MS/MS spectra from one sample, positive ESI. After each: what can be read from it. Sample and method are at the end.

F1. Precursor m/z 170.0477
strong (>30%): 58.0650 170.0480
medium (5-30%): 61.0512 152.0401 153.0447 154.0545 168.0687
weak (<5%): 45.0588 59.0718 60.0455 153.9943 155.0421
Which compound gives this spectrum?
Small ions: 58.0650 C3H8N+. Formula candidates: C4H12NO4S+ (score 0.63, explains 36%). Top candidate: [M+H]+ of C4H11NO4S. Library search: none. tR 0.8 min.

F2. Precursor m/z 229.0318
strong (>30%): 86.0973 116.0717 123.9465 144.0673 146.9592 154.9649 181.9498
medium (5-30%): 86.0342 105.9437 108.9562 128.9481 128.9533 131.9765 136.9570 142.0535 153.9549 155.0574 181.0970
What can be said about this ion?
Formula: undetermined. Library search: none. tR 1.0 min.

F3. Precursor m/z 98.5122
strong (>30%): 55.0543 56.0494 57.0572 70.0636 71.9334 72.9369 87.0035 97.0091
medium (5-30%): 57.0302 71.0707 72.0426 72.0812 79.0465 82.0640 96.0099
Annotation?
Formula: undetermined. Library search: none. tR 1.1 min.

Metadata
Organism: Dictyotales
Acquired on: UHPLC-ESI-MS qTof
Preparation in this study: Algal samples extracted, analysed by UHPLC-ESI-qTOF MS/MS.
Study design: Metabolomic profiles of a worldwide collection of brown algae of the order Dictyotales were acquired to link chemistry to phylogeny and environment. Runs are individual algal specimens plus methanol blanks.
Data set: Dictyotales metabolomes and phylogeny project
